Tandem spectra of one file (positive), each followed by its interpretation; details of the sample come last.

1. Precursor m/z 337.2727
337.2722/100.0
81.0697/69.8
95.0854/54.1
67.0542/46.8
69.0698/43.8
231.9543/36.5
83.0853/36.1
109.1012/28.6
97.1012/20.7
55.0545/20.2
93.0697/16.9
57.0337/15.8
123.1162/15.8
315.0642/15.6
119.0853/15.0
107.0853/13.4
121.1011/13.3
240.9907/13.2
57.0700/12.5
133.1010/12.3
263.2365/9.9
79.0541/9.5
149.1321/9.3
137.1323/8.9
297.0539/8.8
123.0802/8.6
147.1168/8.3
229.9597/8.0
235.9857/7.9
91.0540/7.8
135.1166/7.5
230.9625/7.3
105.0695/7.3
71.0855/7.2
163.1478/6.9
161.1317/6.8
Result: Tentatively the lipid MG 18:2 (C21H38O4, [M+H-H2O]+). Confidence 0.69. Retention 10.1 min.
Annotated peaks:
  337.2722 = precursor
  263.2365 = C18H31O+ (C3H6O2 lost)
  163.1478 = C12H19+
  161.1317 = C12H17+
  149.1321 = C11H17+
  147.1168 = C11H15+
  137.1323 = C10H17+
  135.1166 = C10H15+
  133.1010 = C10H13+
  123.1162 = C9H15+
  123.0802 = C8H11O+
  121.1011 = C9H13+
  119.0853 = C9H11+
  109.1012 = C8H13+
  107.0853 = C8H11+
  105.0695 = C8H9+
  97.1012 = C7H13+
  95.0854 = C7H11+
  93.0697 = C7H9+
  91.0540 = C7H7+
  83.0853 = C6H11+
  81.0697 = C6H9+
  79.0541 = C6H7+
  71.0855 = C5H11+
  69.0698 = C5H9+
  67.0542 = C5H7+
  57.0700 = C4H9+
  57.0337 = C3H5O+
  55.0545 = C4H7+

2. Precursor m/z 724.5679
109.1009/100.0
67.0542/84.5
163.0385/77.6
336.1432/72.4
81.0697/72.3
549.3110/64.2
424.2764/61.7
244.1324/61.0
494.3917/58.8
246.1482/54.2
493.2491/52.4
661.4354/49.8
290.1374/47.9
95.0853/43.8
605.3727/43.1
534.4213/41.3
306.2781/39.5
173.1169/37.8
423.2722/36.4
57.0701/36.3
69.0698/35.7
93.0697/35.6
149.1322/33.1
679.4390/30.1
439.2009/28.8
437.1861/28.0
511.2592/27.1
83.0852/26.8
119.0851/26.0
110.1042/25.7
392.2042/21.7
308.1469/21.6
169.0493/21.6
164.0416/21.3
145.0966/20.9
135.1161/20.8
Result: By mass alone: 173.1169 C9H17O3+, 169.0493 C8H9O4+, 149.1322 C11H17+, 145.0966 C6H13N2O2+, 135.1161 C10H15+, 119.0851 C9H11+, 109.1009 C8H13+, 95.0853 C7H11+, 93.0697 C7H9+, 83.0852 C6H11+, 81.0697 C6H9+, 69.0698 C5H9+, 67.0542 C5H7+, 57.0701 C4H9+. No confident formula. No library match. Retention 10.1 min.

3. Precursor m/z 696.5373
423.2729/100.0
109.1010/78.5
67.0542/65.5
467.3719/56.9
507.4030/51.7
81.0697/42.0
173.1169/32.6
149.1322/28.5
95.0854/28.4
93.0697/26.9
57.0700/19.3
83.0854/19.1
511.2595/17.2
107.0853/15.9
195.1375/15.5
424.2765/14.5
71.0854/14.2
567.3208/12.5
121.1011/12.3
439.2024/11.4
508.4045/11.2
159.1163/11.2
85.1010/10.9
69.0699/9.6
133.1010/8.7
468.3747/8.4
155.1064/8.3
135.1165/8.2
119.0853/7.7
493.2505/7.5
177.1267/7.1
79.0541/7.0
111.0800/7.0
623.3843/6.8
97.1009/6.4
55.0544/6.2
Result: Ion formula probably C40H74NO8+. Retention 10.1 min.
Annotated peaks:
  507.4030 = C31H55O5+
  467.3719 = C28H51O5+
  423.2729 = C24H39O6+
  195.1375 = C12H19O2+
  177.1267 = C12H17O+
  173.1169 = C9H17O3+
  159.1163 = C12H15+
  155.1064 = C9H15O2+
  149.1322 = C11H17+
  135.1165 = C10H15+
  133.1010 = C10H13+
  121.1011 = C9H13+
  119.0853 = C9H11+
  111.0800 = C7H11O+
  109.1010 = C8H13+
  107.0853 = C8H11+
  97.1009 = C7H13+
  95.0854 = C7H11+
  93.0697 = C7H9+
  85.1010 = C6H13+
  83.0854 = C6H11+
  81.0697 = C6H9+
  79.0541 = C6H7+
  71.0854 = C5H11+
  69.0699 = C5H9+
  67.0542 = C5H7+
  57.0700 = C4H9+
  55.0544 = C4H7+

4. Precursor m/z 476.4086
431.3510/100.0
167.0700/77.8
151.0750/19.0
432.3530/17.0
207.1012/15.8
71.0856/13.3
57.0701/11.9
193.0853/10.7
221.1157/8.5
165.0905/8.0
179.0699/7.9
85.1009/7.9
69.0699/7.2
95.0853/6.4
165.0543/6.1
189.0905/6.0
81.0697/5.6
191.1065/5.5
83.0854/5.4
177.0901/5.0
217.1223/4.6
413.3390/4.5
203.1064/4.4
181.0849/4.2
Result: Precursor loses C2H7N to 431.3510. Candidate ion formulas, none certain: C30H54NO3+ (score 0.85, explains 90%). The first would be C30H53NO3 as [M+H]+. Under C30H54NO3+: fragment formulas: 431.3510 C28H47O3+, 413.3390 C28H45O2+, 217.1223 C14H17O2+, 207.1012 C12H15O3+, 203.1064 C13H15O2+, 193.0853 C11H13O3+, 191.1065 C12H15O2+, 189.0905 C12H13O2+, 181.0849 C10H13O3+, 179.0699 C10H11O3+, 177.0901 C11H13O2+, 167.0700 C9H11O3+, 165.0905 C10H13O2+, 165.0543 C9H9O3+, 151.0750 C9H11O2+, 95.0853 C7H11+, 85.1009 C6H13+, 83.0854 C6H11+, 81.0697 C6H9+, 71.0856 C5H11+, 69.0699 C5H9+, 57.0701 C4H9+. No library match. Retention 10.1 min.

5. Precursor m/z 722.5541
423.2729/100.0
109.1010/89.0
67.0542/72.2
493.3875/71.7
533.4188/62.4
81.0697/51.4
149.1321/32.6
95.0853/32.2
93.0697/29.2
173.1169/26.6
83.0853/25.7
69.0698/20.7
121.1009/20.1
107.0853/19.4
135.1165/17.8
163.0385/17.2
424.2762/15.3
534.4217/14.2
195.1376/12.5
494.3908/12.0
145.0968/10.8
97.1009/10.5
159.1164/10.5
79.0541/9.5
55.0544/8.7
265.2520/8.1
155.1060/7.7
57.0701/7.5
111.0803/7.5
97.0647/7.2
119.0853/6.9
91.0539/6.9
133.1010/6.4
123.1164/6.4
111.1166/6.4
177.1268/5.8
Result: Ion formula probably C42H76NO8+. Retention 10.1 min.
Annotated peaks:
  533.4188 = C33H57O5+
  493.3875 = C30H53O5+
  423.2729 = C24H39O6+
  265.2520 = C18H33O+
  195.1376 = C12H19O2+
  177.1268 = C12H17O+
  173.1169 = C9H17O3+
  163.0385 = C9H7O3+
  159.1164 = C12H15+
  155.1060 = C9H15O2+
  149.1321 = C11H17+
  135.1165 = C10H15+
  133.1010 = C10H13+
  123.1164 = C9H15+
  121.1009 = C9H13+
  119.0853 = C9H11+
  111.1166 = C8H15+
  111.0803 = C7H11O+
  109.1010 = C8H13+
  107.0853 = C8H11+
  97.1009 = C7H13+
  97.0647 = C6H9O+
  95.0853 = C7H11+
  93.0697 = C7H9+
  91.0539 = C7H7+
  83.0853 = C6H11+
  81.0697 = C6H9+
  79.0541 = C6H7+
  69.0698 = C5H9+
  67.0542 = C5H7+
  57.0701 = C4H9+
  55.0544 = C4H7+

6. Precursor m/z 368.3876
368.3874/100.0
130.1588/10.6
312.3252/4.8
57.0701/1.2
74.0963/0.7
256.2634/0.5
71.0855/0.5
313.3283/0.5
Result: Tentatively N,N-dibutylhexadecanamide, CCCCCCCCCCCCCCCC(=O)N(CCCC)CCCC or a related isomer (C24H49NO, [M+H]+). Class: Fatty Acyls. Confidence 0.51. Retention 10.2 min.
Annotated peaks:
  368.3874 = precursor
  312.3252 = C20H42NO+ (C4H8 lost)
  256.2634 = C16H34NO+
  130.1588 = C8H20N+
  74.0963 = C4H12N+
  71.0855 = C5H11+
  57.0701 = C4H9+
Chance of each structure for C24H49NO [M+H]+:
  N,N-dibutylhexadecanamide, CCCCCCCCCCCCCCCC(=O)N(CCCC)CCCC 0.51
  something else 0.49

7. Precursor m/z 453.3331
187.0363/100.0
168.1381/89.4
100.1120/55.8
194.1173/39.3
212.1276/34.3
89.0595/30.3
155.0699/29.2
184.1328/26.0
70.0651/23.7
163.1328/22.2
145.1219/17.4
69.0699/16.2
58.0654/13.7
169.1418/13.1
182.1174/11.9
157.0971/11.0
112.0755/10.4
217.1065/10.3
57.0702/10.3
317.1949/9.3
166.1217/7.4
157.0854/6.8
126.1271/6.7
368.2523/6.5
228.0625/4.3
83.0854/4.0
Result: By mass alone: 168.1381 C10H18NO+, 163.1328 C8H19O3+, 157.0971 C7H13N2O2+, 157.0854 C8H13O3+, 155.0699 C8H11O3+, 145.1219 C8H17O2+, 126.1271 C8H16N+, 112.0755 C6H10NO+, 100.1120 C6H14N+, 89.0595 C4H9O2+, 70.0651 C4H8N+, 69.0699 C5H9+, 58.0654 C3H8N+, 57.0702 C4H9+. No confident formula. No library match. Retention 10.2 min.

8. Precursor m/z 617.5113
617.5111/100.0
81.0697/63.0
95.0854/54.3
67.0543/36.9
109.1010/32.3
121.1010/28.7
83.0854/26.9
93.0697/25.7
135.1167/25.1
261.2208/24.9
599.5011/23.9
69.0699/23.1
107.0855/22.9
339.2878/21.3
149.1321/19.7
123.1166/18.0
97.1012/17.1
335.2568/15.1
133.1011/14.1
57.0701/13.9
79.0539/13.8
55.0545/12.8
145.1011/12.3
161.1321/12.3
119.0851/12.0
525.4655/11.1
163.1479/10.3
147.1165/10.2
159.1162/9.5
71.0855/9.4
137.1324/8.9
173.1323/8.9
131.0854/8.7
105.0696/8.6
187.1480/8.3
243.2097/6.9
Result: Ion formula probably C39H69O5+. Retention 10.2 min.
Annotated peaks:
  617.5111 = precursor
  599.5011 = C39H67O4+ (H2O lost)
  525.4655 = C36H61O2+ (C3H8O3 lost)
  339.2878 = C21H39O3+
  335.2568 = C21H35O3+
  261.2208 = C18H29O+
  243.2097 = C18H27+
  187.1480 = C14H19+
  173.1323 = C13H17+
  163.1479 = C12H19+
  161.1321 = C12H17+
  159.1162 = C12H15+
  149.1321 = C11H17+
  147.1165 = C11H15+
  145.1011 = C11H13+
  137.1324 = C10H17+
  135.1167 = C10H15+
  133.1011 = C10H13+
  131.0854 = C10H11+
  123.1166 = C9H15+
  121.1010 = C9H13+
  119.0851 = C9H11+
  109.1010 = C8H13+
  107.0855 = C8H11+
  105.0696 = C8H9+
  97.1012 = C7H13+
  95.0854 = C7H11+
  93.0697 = C7H9+
  83.0854 = C6H11+
  81.0697 = C6H9+
  79.0539 = C6H7+
  71.0855 = C5H11+
  69.0699 = C5H9+
  67.0543 = C5H7+
  57.0701 = C4H9+
  55.0545 = C4H7+

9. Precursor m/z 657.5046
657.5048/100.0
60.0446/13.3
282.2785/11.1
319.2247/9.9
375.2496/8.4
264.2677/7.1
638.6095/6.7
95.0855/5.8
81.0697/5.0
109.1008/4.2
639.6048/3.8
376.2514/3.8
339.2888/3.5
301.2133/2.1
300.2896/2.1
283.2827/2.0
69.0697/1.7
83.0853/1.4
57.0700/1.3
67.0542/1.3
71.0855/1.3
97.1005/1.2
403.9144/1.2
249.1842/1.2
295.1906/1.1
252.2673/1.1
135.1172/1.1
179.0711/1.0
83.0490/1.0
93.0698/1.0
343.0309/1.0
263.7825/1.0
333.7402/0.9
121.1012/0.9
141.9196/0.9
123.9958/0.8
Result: Ion formula probably C39H70NaO6+. Retention 10.2 min.

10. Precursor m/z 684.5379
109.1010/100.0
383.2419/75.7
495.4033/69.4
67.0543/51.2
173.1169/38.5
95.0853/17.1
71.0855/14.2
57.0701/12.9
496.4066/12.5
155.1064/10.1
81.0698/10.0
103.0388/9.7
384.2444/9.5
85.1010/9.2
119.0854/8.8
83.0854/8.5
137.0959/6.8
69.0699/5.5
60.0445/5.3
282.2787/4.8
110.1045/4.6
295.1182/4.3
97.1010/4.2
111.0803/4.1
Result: Ion formula probably C39H74NO8+. Retention 10.2 min.
Annotated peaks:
  495.4033 = C30H55O5+
  383.2419 = C21H35O6+
  295.1182 = C15H19O6+
  282.2787 = C18H36NO+
  173.1169 = C9H17O3+
  155.1064 = C9H15O2+
  137.0959 = C9H13O+
  119.0854 = C9H11+
  111.0803 = C7H11O+
  109.1010 = C8H13+
  103.0388 = C4H7O3+
  97.1010 = C7H13+
  95.0853 = C7H11+
  85.1010 = C6H13+
  83.0854 = C6H11+
  81.0698 = C6H9+
  71.0855 = C5H11+
  69.0699 = C5H9+
  67.0543 = C5H7+
  57.0701 = C4H9+

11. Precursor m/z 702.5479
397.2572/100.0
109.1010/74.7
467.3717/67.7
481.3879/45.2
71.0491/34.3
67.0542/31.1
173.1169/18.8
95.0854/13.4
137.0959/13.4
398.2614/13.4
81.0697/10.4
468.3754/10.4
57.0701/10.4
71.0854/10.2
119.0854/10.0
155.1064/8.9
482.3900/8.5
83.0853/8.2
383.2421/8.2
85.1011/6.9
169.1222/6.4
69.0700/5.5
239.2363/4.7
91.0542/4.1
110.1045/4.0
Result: Ion C39H76NO9+, likely [M+NH4]+ of C39H72O9; structure open. Confidence 0.93. Retention 10.2 min.
Annotated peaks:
  481.3879 = C29H53O5+
  467.3717 = C28H51O5+
  383.2421 = C21H35O6+
  239.2363 = C16H31O+
  173.1169 = C9H17O3+
  169.1222 = C10H17O2+
  155.1064 = C9H15O2+
  137.0959 = C9H13O+
  119.0854 = C9H11+
  109.1010 = C8H13+
  95.0854 = C7H11+
  91.0542 = C7H7+
  85.1011 = C6H13+
  83.0853 = C6H11+
  81.0697 = C6H9+
  71.0854 = C5H11+
  71.0491 = C4H7O+
  69.0700 = C5H9+
  67.0542 = C5H7+
  57.0701 = C4H9+

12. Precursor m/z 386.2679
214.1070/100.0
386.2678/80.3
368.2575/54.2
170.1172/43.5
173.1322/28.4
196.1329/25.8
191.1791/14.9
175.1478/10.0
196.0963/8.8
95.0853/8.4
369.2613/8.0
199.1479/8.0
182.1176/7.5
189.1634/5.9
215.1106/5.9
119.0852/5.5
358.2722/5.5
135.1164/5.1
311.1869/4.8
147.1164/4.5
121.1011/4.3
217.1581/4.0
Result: Ion C24H36NO3+, likely [M+H]+ of C24H35NO3; structure open. Confidence 0.92. Retention 10.2 min.
Annotated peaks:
  386.2678 = precursor
  368.2575 = C24H34NO2+ (H2O lost)
  358.2722 = C23H36NO2+ (CO lost)
  217.1581 = C15H21O+
  199.1479 = C15H19+
  196.1329 = C11H18NO2+
  196.0963 = C10H14NO3+
  191.1791 = C14H23+
  189.1634 = C14H21+
  182.1176 = C10H16NO2+
  175.1478 = C13H19+
  173.1322 = C13H17+
  170.1172 = C9H16NO2+
  147.1164 = C11H15+
  135.1164 = C10H15+
  121.1011 = C9H13+
  119.0852 = C9H11+
  95.0853 = C7H11+

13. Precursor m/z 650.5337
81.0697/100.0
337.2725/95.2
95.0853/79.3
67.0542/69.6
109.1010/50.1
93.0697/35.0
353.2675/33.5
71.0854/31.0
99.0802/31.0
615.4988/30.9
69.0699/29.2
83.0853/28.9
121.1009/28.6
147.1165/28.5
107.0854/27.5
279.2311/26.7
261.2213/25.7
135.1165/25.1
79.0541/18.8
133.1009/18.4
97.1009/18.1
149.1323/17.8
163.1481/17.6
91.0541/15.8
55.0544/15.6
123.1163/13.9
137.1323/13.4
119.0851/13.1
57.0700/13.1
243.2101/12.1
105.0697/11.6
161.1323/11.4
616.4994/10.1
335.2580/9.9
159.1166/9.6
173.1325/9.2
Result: Ion formula probably C39H72NO6+. Retention 10.2 min.
Annotated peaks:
  615.4988 = C39H67O5+ (H2O + NH3 lost)
  353.2675 = C21H37O4+
  337.2725 = C21H37O3+
  335.2580 = C21H35O3+
  279.2311 = C18H31O2+
  261.2213 = C18H29O+
  243.2101 = C18H27+
  173.1325 = C13H17+
  163.1481 = C12H19+
  161.1323 = C12H17+
  159.1166 = C12H15+
  149.1323 = C11H17+
  147.1165 = C11H15+
  137.1323 = C10H17+
  135.1165 = C10H15+
  133.1009 = C10H13+
  123.1163 = C9H15+
  121.1009 = C9H13+
  119.0851 = C9H11+
  109.1010 = C8H13+
  107.0854 = C8H11+
  105.0697 = C8H9+
  99.0802 = C6H11O+
  97.1009 = C7H13+
  95.0853 = C7H11+
  93.0697 = C7H9+
  91.0541 = C7H7+
  83.0853 = C6H11+
  81.0697 = C6H9+
  79.0541 = C6H7+
  71.0854 = C5H11+
  69.0699 = C5H9+
  67.0542 = C5H7+
  57.0700 = C4H9+
  55.0544 = C4H7+

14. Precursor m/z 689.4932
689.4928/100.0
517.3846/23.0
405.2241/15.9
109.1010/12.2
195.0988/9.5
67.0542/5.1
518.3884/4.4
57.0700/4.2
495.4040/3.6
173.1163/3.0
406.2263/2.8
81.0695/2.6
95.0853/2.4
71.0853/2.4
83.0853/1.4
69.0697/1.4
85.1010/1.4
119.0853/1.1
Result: Ion formula probably C39H70NaO8+. Retention 10.2 min.
Annotated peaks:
  689.4928 = precursor
  517.3846 = C30H54NaO5+
  495.4040 = C30H55O5+
  405.2241 = C21H34NaO6+
  195.0988 = C9H16NaO3+
  173.1163 = C9H17O3+
  119.0853 = C9H11+
  109.1010 = C8H13+
  95.0853 = C7H11+
  85.1010 = C6H13+
  83.0853 = C6H11+
  81.0695 = C6H9+
  71.0853 = C5H11+
  69.0697 = C5H9+
  67.0542 = C5H7+
  57.0700 = C4H9+

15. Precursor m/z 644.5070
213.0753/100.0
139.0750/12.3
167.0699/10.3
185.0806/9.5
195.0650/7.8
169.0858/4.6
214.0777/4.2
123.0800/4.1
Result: Ion C36H70NO8+, likely [M+NH4]+ of C36H66O8; structure open. Confidence 0.77. Retention 10.2 min.
Annotated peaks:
  213.0753 = C10H13O5+
  195.0650 = C10H11O4+
  185.0806 = C9H13O4+
  169.0858 = C9H13O3+
  167.0699 = C9H11O3+
  139.0750 = C8H11O2+
  123.0800 = C8H11O+

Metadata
Organism or sample type: Alternaria
Mass spectrometer: Q Exactive
Sample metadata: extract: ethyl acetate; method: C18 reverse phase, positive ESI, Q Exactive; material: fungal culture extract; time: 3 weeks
Dataset: Chemical and Genetic Fungal Diversity
